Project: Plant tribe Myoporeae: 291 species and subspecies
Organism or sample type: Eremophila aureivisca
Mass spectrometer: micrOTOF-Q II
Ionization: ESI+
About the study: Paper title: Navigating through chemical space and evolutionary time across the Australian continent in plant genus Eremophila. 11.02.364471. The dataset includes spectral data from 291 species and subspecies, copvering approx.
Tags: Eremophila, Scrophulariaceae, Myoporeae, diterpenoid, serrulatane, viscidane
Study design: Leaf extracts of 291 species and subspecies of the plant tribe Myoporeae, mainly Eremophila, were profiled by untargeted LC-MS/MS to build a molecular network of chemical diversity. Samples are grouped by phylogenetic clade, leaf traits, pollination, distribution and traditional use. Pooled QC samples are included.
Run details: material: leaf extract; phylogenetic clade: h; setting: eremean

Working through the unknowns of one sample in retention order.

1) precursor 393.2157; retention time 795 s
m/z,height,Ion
67.0545,9,C5H7+
81.0713,7,C6H9+
83.0482,14,C5H7O+
95.0504,47,C6H7O+
96.0529,7,
113.0964,7,C7H13O+
119.0854,28,C9H11+
123.1208,7,
133.0990,38,
173.1287,20,C8H17N2O2+
175.1490,36,C13H19+
176.1560,8,
185.1309,10,C14H17+
191.1425,93,C13H19O+
192.1467,12,
193.1215,7,C12H17O2+
201.1287,64,C14H17O+
202.1279,9,
203.1426,12,C14H19O+
209.1521,14,C13H21O2+
219.1372,84,C14H19O2+
229.1280,8,
231.1428,10,
233.1436,9,
237.1514,22,
245.1553,7,C16H21O2+
251.1643,22,C15H23O3+
255.1782,15,
269.1879,14,
297.1754,46,
298.1894,9,
315.1985,26,
316.1997,9,
375.2101,10,C24H27N2O2+ (H2O lost)
376.2598,100,
377.2657,22,
Assignment: Best ion formula, uncertain: C24H29N2O3+. The call may need more than this one scan. Confidence 0.61.
Ranked candidates for C24H28N2O3 [M+H]+: Alternarizine A, CC(C)=CCOc1ccc(CC2NC(=O)C(Cc3ccccc3)N(C)C2=O)cc1, p=0.38; other, p=0.62

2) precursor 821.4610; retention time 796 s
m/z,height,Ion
113.0964,19,C7H13O+
159.1129,5,
175.1513,8,
201.1280,9,C14H17O+
203.1375,5,
203.1675,6,
205.1603,6,C14H21O+
233.1471,4,
237.1673,6,C11H25O5+
245.1910,4,C17H25O+
247.1294,4,
251.1620,5,C15H23O3+
255.1599,6,C14H23O4+
297.1732,51,
297.2872,4,
298.1815,17,
305.1967,8,C15H29O6+
309.1700,24,C17H25O5+
309.2284,5,C15H33O6+
315.1969,24,C20H27O3+
316.2208,6,
323.1843,6,C18H27O5+
324.1745,4,
333.2094,28,C20H29O4+
334.2072,4,
357.1999,8,
358.2269,4,
375.2157,100,C22H31O5+
376.2219,18,
388.2145,4,
393.2218,41,C29H29O+
394.2377,16,
411.2099,7,C32H27+
423.2483,4,C27H35O4+
558.4086,4,
Assignment: Best ion formula, uncertain: C44H69O14+. Confidence 0.84.

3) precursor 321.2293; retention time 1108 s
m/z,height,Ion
69.0691,11,C5H9+
79.0534,7,C6H7+
81.0691,54,C6H9+
83.0821,6,
85.0633,68,C5H9O+
86.0650,7,
91.0537,6,C7H7+
93.0684,33,C7H9+
95.0832,35,
96.0862,5,
105.0686,79,C8H9+
107.0863,16,C8H11+
109.0993,19,C8H13+
111.1174,9,C8H15+
119.0849,22,C9H11+
121.1003,57,C9H13+
122.1030,16,
123.0804,7,C8H11O+
123.1167,8,C9H15+
125.0938,9,
133.0977,15,
135.1158,26,C10H15+
138.1418,6,
145.0953,6,
149.0936,6,
149.1334,6,C11H17+
159.1177,14,C12H15+
161.1317,100,C12H17+
162.1336,18,
163.1460,19,
179.1076,11,
179.1419,29,
180.1464,7,
243.1680,5,
261.2181,6,
285.2255,5,
Assignment: Best ion formula, uncertain: C16H33O6+. The call may need more than this one scan. Confidence 0.58.

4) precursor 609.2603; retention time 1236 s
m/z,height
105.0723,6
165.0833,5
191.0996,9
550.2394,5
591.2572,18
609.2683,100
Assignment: Best ion formula, uncertain: C32H42NaO10+. A better scan would help confirm this.

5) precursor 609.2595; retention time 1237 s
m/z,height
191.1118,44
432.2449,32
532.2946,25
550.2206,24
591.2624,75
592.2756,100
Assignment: Best ion formula, uncertain: C32H42NaO10+. A better scan would help confirm this.

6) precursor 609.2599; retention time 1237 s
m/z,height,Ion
191.1036,3,C10H16NaO2+
501.3885,2,
531.2332,2,
542.4332,2,
549.2396,2,C30H38NaO8+ (C2H4O2 lost)
560.2452,2,
590.5267,2,
591.2499,10,C32H40NaO9+ (H2O lost)
592.2804,5,
609.2668,100,C32H42NaO10+ precursor
Assignment: Best ion formula, uncertain: C32H42NaO10+. A better scan would help confirm this. Confidence 0.75.

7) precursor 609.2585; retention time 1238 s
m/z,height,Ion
191.1053,2,
220.2068,2,
515.2155,1,
531.2302,2,C30H36NaO7+ (C2H6O3 lost)
549.2482,2,
559.2325,1,
577.2409,2,C31H38NaO9+ (CH4O lost)
591.2571,13,C32H40NaO9+ (H2O lost)
592.2626,5,
593.2987,1,
609.2668,100,C32H42NaO10+ precursor
Assignment: Best ion formula, uncertain: C32H42NaO10+. A better scan would help confirm this. Confidence 0.71.

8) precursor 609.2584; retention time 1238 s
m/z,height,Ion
200.1648,6,
209.1066,6,
275.1908,5,
276.2902,4,
399.1716,5,
417.1647,5,C24H26NaO5+
484.1739,5,
515.2880,5,
531.2256,16,
531.3195,13,
549.2390,6,C30H38NaO8+ (C2H4O2 lost)
559.2146,6,
559.2568,13,
560.1979,5,
577.2301,6,
578.2303,6,
591.2606,100,C32H40NaO9+ (H2O lost)
592.2554,30,
592.2943,29,
593.2803,9,
594.3354,5,
Assignment: Best ion formula, uncertain: C32H42NaO10+. A better scan would help confirm this. Confidence 0.73.

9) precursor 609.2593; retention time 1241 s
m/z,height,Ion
191.1042,1,
531.2372,2,
532.2426,1,
550.2719,1,
559.2244,1,
577.2051,1,
591.2545,12,C32H40NaO9+ (H2O lost)
592.2551,3,
609.2677,100,C32H42NaO10+ precursor
Assignment: Best ion formula, uncertain: C32H42NaO10+. A better scan would help confirm this. Confidence 0.58.

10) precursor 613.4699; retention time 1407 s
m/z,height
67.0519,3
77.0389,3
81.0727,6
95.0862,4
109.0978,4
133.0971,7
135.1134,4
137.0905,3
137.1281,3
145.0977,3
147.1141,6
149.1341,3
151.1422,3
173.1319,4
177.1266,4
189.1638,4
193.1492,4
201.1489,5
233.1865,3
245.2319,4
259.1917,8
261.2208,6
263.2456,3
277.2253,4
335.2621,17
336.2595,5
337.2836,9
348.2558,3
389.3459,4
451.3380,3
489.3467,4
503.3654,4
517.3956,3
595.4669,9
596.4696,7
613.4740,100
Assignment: Best ion formula, uncertain: C35H65O8+. A better scan would help confirm this.

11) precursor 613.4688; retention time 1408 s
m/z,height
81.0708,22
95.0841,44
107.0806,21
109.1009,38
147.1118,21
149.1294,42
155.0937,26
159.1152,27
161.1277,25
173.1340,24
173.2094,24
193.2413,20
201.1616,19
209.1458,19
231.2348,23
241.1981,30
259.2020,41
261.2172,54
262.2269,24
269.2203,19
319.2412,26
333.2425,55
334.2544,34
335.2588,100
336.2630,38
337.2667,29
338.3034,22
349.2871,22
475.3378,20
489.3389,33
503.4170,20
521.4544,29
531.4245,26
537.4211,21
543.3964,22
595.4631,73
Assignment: Best ion formula, uncertain: C35H65O8+. A better scan would help confirm this.

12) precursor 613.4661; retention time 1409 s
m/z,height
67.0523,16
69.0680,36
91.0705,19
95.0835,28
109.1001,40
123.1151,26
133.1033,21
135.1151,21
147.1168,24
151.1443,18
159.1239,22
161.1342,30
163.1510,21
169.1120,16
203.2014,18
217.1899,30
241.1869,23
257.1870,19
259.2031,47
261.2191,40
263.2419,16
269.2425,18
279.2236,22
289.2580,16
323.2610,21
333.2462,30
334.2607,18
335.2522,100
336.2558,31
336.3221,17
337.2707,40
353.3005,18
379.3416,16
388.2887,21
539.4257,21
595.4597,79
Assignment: Best ion formula, uncertain: C35H65O8+.

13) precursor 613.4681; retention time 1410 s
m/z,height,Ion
95.0850,52,C7H11+
107.0943,18,
109.0964,20,
121.0980,21,
123.1183,39,C9H15+
133.0988,23,
135.1200,17,
137.1297,21,
149.1314,32,C11H17+
161.1287,34,
175.1388,25,
199.1260,17,
219.2119,18,C16H27+
253.1876,25,
259.2037,48,C18H27O+
261.2182,66,C18H29O+
263.2712,25,C19H35+
295.2232,46,C18H31O3+
299.2281,24,
307.2181,17,
317.0572,18,
319.2281,18,C20H31O3+
333.2414,62,C21H33O3+
335.2549,100,C21H35O3+
336.2534,20,
337.2731,38,C21H37O3+
338.2685,32,
401.3152,18,
461.3200,21,
489.3741,17,C27H53O7+
503.3688,26,
518.3767,22,
529.4231,18,C34H57O4+ (CH8O4 lost)
576.5604,24,
595.4899,39,
596.5327,17,
Assignment: Best ion formula, uncertain: C35H65O8+. A better scan would help confirm this. Confidence 0.72.
Ranked candidates for C35H64O8 [M+H]+: Annomuricin B, CCCCCCCCCCCCC(O)C1CCC(C(O)CCCC(O)C(O)CCCCCC(O)CC2=CC(C)OC2=O)O1, p=0.24; CCCCCCCCCCCCC(O)C1CCC(C(O)CCCCC(O)CCCCCC(O)CC2=CC(C)(O)OC2=O)O1, p=0.12; CCCCCCCCC(O)C(O)CCC(O)C1CCC(C(O)CCCCCCCCCCC(O)CC2=CC(C)OC2=O)O1, p=0.03; other, p=0.61

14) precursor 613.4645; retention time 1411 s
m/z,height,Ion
67.0539,23,C5H7+
81.0682,62,C6H9+
95.0844,47,C7H11+
109.1043,39,
122.1199,23,
123.1161,48,C9H15+
135.1153,47,C10H15+
159.1155,29,C12H15+
161.1273,32,
165.1626,23,C12H21+
195.1953,26,
199.1392,24,
227.1797,24,C17H23+
241.1834,28,
245.2162,23,
255.2097,27,C19H27+
259.1981,74,
260.2010,36,
261.2193,84,C18H29O+
295.2554,30,
333.2442,24,C21H33O3+
335.2560,100,C21H35O3+
336.2714,32,
337.2666,60,
338.2838,27,
349.2724,25,C22H37O3+
364.3393,26,
435.3242,26,
438.3484,26,
461.3107,29,C24H45O8+
531.3847,34,C29H55O8+ (C6H10 lost)
539.4302,24,C32H59O6+ (C3H6O2 lost)
543.3735,30,
573.5141,24,
595.4562,38,C35H63O7+ (H2O lost)
596.4753,23,
Assignment: Best ion formula, uncertain: C35H65O8+. A better scan would help confirm this. Confidence 0.72.
Ranked candidates for C35H64O8 [M+H]+: Annomuricin B, CCCCCCCCCCCCC(O)C1CCC(C(O)CCCC(O)C(O)CCCCCC(O)CC2=CC(C)OC2=O)O1, p=0.28; other, p=0.72

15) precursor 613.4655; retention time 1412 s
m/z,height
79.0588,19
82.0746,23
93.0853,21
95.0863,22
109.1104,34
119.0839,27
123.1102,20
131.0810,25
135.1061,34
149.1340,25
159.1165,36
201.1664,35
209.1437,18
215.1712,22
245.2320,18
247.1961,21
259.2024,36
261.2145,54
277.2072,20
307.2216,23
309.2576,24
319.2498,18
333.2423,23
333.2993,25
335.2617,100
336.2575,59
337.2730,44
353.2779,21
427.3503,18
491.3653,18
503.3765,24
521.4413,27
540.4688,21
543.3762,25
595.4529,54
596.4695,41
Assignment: Best ion formula, uncertain: C35H65O8+. A better scan would help confirm this.
